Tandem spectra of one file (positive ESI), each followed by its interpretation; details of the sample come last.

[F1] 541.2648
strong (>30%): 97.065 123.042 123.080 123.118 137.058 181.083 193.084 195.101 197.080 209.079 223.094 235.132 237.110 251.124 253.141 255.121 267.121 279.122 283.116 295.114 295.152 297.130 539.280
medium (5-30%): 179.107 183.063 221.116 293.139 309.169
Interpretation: By mass alone: 123.118 C9H15+, 97.065 C6H9O+. No confident formula. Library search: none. Eluted at 10.0 min.

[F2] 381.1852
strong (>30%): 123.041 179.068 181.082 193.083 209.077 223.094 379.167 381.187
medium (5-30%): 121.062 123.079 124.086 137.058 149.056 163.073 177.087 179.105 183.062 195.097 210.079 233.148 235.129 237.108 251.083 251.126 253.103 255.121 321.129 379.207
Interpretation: Precursor loses C6H10O4 to 235.129. No confident formula. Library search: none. Eluted at 12.0 min.

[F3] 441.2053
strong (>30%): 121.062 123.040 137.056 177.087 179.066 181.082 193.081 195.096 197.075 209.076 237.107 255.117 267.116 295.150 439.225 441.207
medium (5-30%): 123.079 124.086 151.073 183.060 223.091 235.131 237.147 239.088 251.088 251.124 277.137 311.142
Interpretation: Formula candidates: C21H33N2O6S+, score 0.16. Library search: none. Eluted at 12.1 min.

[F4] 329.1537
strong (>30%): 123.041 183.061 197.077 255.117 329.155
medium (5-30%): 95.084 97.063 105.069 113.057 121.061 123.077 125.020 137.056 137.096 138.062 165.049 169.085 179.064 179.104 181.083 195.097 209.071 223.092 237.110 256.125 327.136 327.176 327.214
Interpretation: By mass alone: 105.069 C8H9+. No confident formula. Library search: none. Eluted at 12.2 min.

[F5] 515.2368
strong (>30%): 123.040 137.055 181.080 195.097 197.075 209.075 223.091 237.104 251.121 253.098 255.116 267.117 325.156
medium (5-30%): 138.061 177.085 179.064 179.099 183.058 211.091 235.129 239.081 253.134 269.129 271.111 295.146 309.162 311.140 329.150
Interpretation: No confident formula. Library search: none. Eluted at 12.7 min.

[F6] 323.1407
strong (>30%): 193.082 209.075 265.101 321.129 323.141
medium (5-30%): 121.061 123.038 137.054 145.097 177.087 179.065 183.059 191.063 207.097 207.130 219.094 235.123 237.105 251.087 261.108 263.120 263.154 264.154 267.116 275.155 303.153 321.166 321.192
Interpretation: Precursor loses C2H4O2 to 263.120. By mass alone: 145.097 C6H13N2O2+. No confident formula. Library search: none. Eluted at 12.9 min.

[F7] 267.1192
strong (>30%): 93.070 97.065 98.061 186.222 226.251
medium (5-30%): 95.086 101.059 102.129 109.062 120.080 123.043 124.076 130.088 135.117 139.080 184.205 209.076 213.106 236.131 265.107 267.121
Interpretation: By mass alone: 120.080 C8H10N+, 98.061 C5H8NO+, 97.065 C6H9O+, 95.086 C7H11+, 93.070 C7H9+. No confident formula. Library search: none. Eluted at 13.2 min.

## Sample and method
Organism or sample type: Homo sapiens
MS platform: maXis
Method: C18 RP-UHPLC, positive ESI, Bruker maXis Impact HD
Material: feces (swab extract)
Extract: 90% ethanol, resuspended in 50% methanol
Dataset: feeding study
